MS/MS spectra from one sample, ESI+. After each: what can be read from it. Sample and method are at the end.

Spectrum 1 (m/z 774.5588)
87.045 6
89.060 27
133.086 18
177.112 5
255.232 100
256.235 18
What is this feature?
[M+NH4]+ of C38H76O14; probably CCCCCCCCCCCCCC(=O)OCCOCCOCCOCCOCCOCCOCCOCCOCCOCCOCCOCCO or a near isomer. Confidence 0.70. Eluted at 5.7 min.
Chance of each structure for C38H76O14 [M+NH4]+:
CCCCCCCCCCCCCC(=O)OCCOCCOCCOCCOCCOCCOCCOCCOCCOCCOCCOCCO 0.70
not listed 0.30
Peak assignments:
87.045 C4H7O2+
89.060 C4H9O2+
255.232 C16H31O2+

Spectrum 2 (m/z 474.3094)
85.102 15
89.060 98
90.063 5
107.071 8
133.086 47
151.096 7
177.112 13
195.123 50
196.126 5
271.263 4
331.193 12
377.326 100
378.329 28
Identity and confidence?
[M+NH4]+ of C21H44O8S; a weak lead is CCCCCCCCCCCCCOCCOCCOCCOCCOS(=O)(=O)O or something close to it. Class: Organic sulfuric acids and derivatives. Confidence 0.62. Eluted at 5.7 min.
Chance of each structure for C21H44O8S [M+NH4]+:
CCCCCCCCCCCCCOCCOCCOCCOCCOS(=O)(=O)O 0.62
not listed 0.38
Peak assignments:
85.102 C6H13+
89.060 C4H9O2+
107.071 C4H11O3+
151.096 C6H15O4+
195.123 C8H19O5+
271.263 C17H35O2+
377.326 C21H45O5+ (loss of H3NO3S)

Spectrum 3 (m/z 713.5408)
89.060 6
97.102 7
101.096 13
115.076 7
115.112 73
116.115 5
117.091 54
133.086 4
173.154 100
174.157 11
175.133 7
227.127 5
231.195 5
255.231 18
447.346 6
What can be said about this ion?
Tentative composition C37H77O12+. This ion alone may not settle the call. Confidence 0.90. Eluted at 5.7 min.
Peak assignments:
89.060 C4H9O2+
97.102 C7H13+
101.096 C6H13O+
115.076 C6H11O2+
115.112 C7H15O+
117.091 C6H13O2+
173.154 C10H21O2+
175.133 C9H19O3+
227.127 C12H19O4+
231.195 C13H27O3+
255.231 C16H31O2+

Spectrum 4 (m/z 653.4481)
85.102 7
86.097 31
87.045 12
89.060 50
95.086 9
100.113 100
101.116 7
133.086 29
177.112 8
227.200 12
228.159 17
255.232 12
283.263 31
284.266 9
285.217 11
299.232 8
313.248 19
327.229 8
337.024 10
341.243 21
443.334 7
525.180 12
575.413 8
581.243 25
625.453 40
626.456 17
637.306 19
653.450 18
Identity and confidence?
Neutral losses: CO to 625.453. By mass alone: 100.113 C6H14N+, 95.086 C7H11+, 89.060 C4H9O2+, 87.045 C4H7O2+, 86.097 C5H12N+, 85.102 C6H13+. Commonly read as 89.060 (polyethylene glycol unit), 86.097 (leucine or isoleucine immonium), though other structures fit. Formula: undetermined. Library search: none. Eluted at 5.7 min.

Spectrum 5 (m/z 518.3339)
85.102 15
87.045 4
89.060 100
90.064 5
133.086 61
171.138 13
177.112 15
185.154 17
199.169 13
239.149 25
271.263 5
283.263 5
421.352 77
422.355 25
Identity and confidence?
[M+NH4]+ of C23H48O9S; a weak lead is CCCCCCCCCCCCCOCCOCCOCCOCCOCCOS(=O)(=O)O or something close to it. Class: Organic sulfuric acids and derivatives. Confidence 0.68. Eluted at 5.7 min.
Chance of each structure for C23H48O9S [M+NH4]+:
CCCCCCCCCCCCCOCCOCCOCCOCCOCCOS(=O)(=O)O 0.68
not listed 0.32
Peak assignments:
85.102 C6H13+
87.045 C4H7O2+
89.060 C4H9O2+
171.138 C10H19O2+
185.154 C11H21O2+
199.169 C12H23O2+
239.149 C10H23O6+
271.263 C17H35O2+
283.263 C18H35O2+
421.352 C23H49O6+ (loss of H3NO3S)

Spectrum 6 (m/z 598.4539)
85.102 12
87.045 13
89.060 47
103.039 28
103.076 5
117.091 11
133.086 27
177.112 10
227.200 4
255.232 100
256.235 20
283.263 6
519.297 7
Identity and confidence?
[M+NH4]+ of C30H60O10; a weak lead is CCCCCCCCCCCCCC(=O)OCCOCCOCCOCCOCCOCCOCCOCCO or something close to it. Confidence 0.51. Eluted at 5.7 min.
Chance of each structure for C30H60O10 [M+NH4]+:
CCCCCCCCCCCCCC(=O)OCCOCCOCCOCCOCCOCCOCCOCCO 0.51
not listed 0.49
Peak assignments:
85.102 C6H13+
87.045 C4H7O2+
89.060 C4H9O2+
103.039 C4H7O3+
103.076 C5H11O2+
117.091 C6H13O2+
227.200 C14H27O2+
255.232 C16H31O2+
283.263 C18H35O2+

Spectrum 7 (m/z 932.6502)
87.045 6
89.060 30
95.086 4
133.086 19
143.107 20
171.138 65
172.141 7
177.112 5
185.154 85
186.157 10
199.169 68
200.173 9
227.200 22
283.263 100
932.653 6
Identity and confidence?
By mass alone: 89.060 C4H9O2+, 87.045 C4H7O2+. Commonly read as 89.060 (polyethylene glycol unit), though other structures fit. Formula: undetermined. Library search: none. Eluted at 5.8 min.

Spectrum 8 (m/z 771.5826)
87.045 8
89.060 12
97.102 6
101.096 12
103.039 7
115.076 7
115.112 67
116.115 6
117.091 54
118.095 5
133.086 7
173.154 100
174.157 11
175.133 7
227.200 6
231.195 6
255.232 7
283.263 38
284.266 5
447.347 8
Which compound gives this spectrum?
Ion C40H83O13+, likely [M+H]+ of C40H82O13; structure open. Class: Organooxygen compounds. Confidence 0.81. Eluted at 5.8 min.
Chance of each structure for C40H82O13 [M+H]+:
CCCCOC(C)COC(C)COC(C)COC(C)COC(C)COC(C)COC(C)COC(C)COC(C)COC(C)COC(C)COC(C)CO 0.16
CCCCOCC(C)OCC(C)OCC(C)OCC(C)OCC(C)OCC(C)OCC(C)OCC(C)OCC(C)OCC(C)OCC(C)OCC(C)O 0.15
CCCCOCCCOCCCOCCCOCCCOCCCOCCCOCCCOCCCOCCCOCCCOCCCOCCCO 0.04
not listed 0.65
Peak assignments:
87.045 C4H7O2+
89.060 C4H9O2+
97.102 C7H13+
101.096 C6H13O+
103.039 C4H7O3+
115.076 C6H11O2+
115.112 C7H15O+
117.091 C6H13O2+
173.154 C10H21O2+
175.133 C9H19O3+
227.200 C14H27O2+
231.195 C13H27O3+
255.232 C16H31O2+
283.263 C18H35O2+

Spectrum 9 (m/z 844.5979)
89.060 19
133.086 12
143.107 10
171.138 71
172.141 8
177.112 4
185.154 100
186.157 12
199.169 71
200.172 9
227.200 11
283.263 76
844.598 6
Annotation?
[M+NH4]+ of C42H82O15; a weak lead is CCCCCCCCCC(=O)OCCOCCOCCOCCOCCOCCOCCOCCOCCOCCOCCOCCOC(=O)CCCCCCC or something close to it. A better scan would help confirm this. Confidence 0.52. Eluted at 5.8 min.
Chance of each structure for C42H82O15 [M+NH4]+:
CCCCCCCCCC(=O)OCCOCCOCCOCCOCCOCCOCCOCCOCCOCCOCCOCCOC(=O)CCCCCCC 0.25
CCCCCCCCCC(=O)OCCOCCOCCOCCOCCOCCOCCOCCOCCOCCOCCOCCOC(=O)C(CC)CCCC 0.12
CCCCCCCCCCCC(=O)OCCOCCOCCOCCOCCOCCOCCOCCOCCOCCOCCOCCOC(=O)CCCCC 0.05
not listed 0.58
Peak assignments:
89.060 C4H9O2+
143.107 C8H15O2+
171.138 C10H19O2+
185.154 C11H21O2+
199.169 C12H23O2+
227.200 C14H27O2+
283.263 C18H35O2+
844.598 precursor

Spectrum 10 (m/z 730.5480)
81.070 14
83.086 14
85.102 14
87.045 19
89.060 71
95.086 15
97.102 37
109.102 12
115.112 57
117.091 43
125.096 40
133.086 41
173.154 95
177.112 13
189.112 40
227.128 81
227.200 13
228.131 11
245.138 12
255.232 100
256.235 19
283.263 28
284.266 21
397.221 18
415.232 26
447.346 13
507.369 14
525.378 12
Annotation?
By mass alone: 109.102 C8H13+, 97.102 C7H13+, 95.086 C7H11+, 89.060 C4H9O2+, 87.045 C4H7O2+, 85.102 C6H13+, 83.086 C6H11+, 81.070 C6H9+. Commonly read as 89.060 (polyethylene glycol unit), though other structures fit. Candidate ion formulas, none certain: C40H76NO10+, score 0.37. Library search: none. Eluted at 5.8 min.

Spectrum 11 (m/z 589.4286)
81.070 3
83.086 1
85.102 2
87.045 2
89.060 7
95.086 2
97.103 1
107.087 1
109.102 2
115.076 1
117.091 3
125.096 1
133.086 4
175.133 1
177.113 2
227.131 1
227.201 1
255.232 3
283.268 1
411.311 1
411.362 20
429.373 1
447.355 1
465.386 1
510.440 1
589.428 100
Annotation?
Ion C30H62NaO9+, likely [M+Na]+ of C30H62O9; structure open. Class: Organooxygen compounds. This ion alone may not settle the call. Confidence 0.89. Eluted at 5.8 min.
Peak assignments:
81.070 C6H9+
83.086 C6H11+
85.102 C6H13+
87.045 C4H7O2+
89.060 C4H9O2+
95.086 C7H11+
109.102 C8H13+
115.076 C6H11O2+
117.091 C6H13O2+
125.096 C8H13O+
175.133 C9H19O3+
227.201 C14H27O2+
255.232 C16H31O2+
411.311 C22H44NaO5+
589.428 precursor

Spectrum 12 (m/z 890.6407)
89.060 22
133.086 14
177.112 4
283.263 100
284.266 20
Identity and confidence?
[M+NH4]+ of C44H88O16; probably CCCCCCCCCCCCCCCC(=O)OCCOCCOCCOCCOCCOCCOCCOCCOCCOCCOCCOCCOCCOCCO or a near isomer. Confidence 0.73. Eluted at 5.8 min.
Chance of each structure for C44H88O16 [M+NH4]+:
CCCCCCCCCCCCCCCC(=O)OCCOCCOCCOCCOCCOCCOCCOCCOCCOCCOCCOCCOCCOCCO 0.73
not listed 0.27
Peak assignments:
89.060 C4H9O2+
283.263 C18H35O2+

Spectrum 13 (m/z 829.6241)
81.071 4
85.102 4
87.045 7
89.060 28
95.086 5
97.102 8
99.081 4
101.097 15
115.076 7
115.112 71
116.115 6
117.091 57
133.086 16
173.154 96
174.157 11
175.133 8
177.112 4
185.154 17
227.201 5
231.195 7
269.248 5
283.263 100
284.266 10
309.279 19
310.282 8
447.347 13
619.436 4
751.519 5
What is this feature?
Tentative composition C43H89O14+. This ion alone may not settle the call. Confidence 0.77. Eluted at 5.9 min.
Peak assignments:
81.071 C6H9+
85.102 C6H13+
87.045 C4H7O2+
89.060 C4H9O2+
95.086 C7H11+
97.102 C7H13+
99.081 C6H11O+
101.097 C6H13O+
115.076 C6H11O2+
115.112 C7H15O+
117.091 C6H13O2+
173.154 C10H21O2+
175.133 C9H19O3+
185.154 C11H21O2+
227.201 C14H27O2+
231.195 C13H27O3+
269.248 C17H33O2+
283.263 C18H35O2+
309.279 C20H37O2+
447.347 C28H47O4+

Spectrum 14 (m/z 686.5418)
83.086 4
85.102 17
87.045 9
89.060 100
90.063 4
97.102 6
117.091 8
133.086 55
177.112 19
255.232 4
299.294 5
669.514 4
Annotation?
[M+NH4]+ of C35H72O11; a weak lead is CCCCCCCCCCCCCCCOCCOCCOCCOCCOCCOCCOCCOCCOCCOCCO or something close to it. Confidence 0.52. Eluted at 5.9 min.
Chance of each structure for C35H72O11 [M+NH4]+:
CCCCCCCCCCCCCCCOCCOCCOCCOCCOCCOCCOCCOCCOCCOCCO 0.40
not listed 0.60
Peak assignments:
83.086 C6H11+
85.102 C6H13+
87.045 C4H7O2+
89.060 C4H9O2+
97.102 C7H13+
117.091 C6H13O2+
255.232 C16H31O2+
299.294 C19H39O2+
669.514 C35H73O11+ (loss of NH3)

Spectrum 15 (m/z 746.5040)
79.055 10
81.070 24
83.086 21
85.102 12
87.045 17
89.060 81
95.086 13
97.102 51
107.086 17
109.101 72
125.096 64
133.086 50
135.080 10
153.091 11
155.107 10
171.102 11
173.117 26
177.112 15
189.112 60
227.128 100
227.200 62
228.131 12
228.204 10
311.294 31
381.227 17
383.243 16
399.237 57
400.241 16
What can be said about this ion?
By mass alone: 109.101 C8H13+, 107.086 C8H11+, 97.102 C7H13+, 95.086 C7H11+, 89.060 C4H9O2+, 87.045 C4H7O2+, 85.102 C6H13+, 83.086 C6H11+, 81.070 C6H9+, 79.055 C6H7+. Commonly read as 89.060 (polyethylene glycol unit), though other structures fit. Candidate ion formulas, none certain: C39H72NO12+, score 0.16. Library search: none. Eluted at 5.9 min.

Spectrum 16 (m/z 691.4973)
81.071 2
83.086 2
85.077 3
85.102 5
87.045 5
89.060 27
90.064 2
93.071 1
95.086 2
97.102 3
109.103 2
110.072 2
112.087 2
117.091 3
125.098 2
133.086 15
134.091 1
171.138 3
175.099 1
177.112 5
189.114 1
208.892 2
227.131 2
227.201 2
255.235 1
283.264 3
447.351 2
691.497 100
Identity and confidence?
By mass alone: 97.102 C7H13+, 95.086 C7H11+, 89.060 C4H9O2+, 87.045 C4H7O2+, 85.102 C6H13+, 85.077 C4H9N2+, 83.086 C6H11+. Commonly read as 89.060 (polyethylene glycol unit), though other structures fit. Formula: undetermined. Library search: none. Eluted at 5.9 min.

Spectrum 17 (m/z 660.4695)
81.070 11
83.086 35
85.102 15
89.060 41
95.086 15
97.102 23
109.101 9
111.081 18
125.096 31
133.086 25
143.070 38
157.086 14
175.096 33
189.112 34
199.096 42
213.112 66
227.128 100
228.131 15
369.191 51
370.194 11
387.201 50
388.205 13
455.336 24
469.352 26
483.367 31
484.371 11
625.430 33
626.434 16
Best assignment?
Tentative composition C35H66NO10+. Eluted at 5.9 min.
Peak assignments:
81.070 C6H9+
83.086 C6H11+
85.102 C6H13+
95.086 C7H11+
97.102 C7H13+
109.101 C8H13+
111.081 C7H11O+
125.096 C8H13O+
143.070 C7H11O3+
157.086 C8H13O3+
175.096 C8H15O4+
189.112 C9H17O4+
199.096 C10H15O4+
213.112 C11H17O4+
227.128 C12H19O4+
387.201 C19H31O8+
455.336 C26H47O6+
469.352 C27H49O6+
483.367 C28H51O6+
625.430 C35H61O9+ (loss of H2O + NH3)

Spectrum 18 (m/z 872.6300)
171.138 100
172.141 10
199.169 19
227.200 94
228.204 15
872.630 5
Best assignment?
[M+NH4]+ of C44H86O15; probably CCCCCCCCCCCC(=O)OCCOCCOCCOCCOCCOCCOCCOCCOCCOCCOCCOCCOC(=O)CCCCCCC or a near isomer. Confidence 0.75. Eluted at 5.9 min.
Chance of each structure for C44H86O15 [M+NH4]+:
CCCCCCCCCCCC(=O)OCCOCCOCCOCCOCCOCCOCCOCCOCCOCCOCCOCCOC(=O)CCCCCCC 0.75
CCCCCCCCCCCC(=O)OCCOCCOCCOCCOCCOCCOCCOCCOCCOCCOCCOCCOC(=O)C(CC)CCCC 0.03
not listed 0.22
Peak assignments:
171.138 C10H19O2+
199.169 C12H23O2+
227.200 C14H27O2+
872.630 precursor

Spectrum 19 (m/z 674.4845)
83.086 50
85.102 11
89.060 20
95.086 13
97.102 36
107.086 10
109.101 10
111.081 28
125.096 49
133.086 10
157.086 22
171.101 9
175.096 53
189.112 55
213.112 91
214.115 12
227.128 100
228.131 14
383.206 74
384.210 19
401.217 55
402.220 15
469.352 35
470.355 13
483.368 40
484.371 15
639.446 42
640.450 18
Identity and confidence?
Tentative composition C36H68NO10+. Eluted at 5.9 min.
Peak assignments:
83.086 C6H11+
85.102 C6H13+
95.086 C7H11+
97.102 C7H13+
107.086 C8H11+
109.101 C8H13+
111.081 C7H11O+
125.096 C8H13O+
157.086 C8H13O3+
171.101 C9H15O3+
175.096 C8H15O4+
189.112 C9H17O4+
213.112 C11H17O4+
227.128 C12H19O4+
401.217 C20H33O8+
469.352 C27H49O6+
483.368 C28H51O6+
639.446 C36H63O9+ (loss of H2O + NH3)

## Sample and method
Organism: Homo sapiens
MS platform: Q Exactive
Preparation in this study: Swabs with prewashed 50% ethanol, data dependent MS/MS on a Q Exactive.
Extract: 50% ethanol swab
Material: skin or object surface swab
Study: MS Group 4 Person 4.1 through 4.4
Accession: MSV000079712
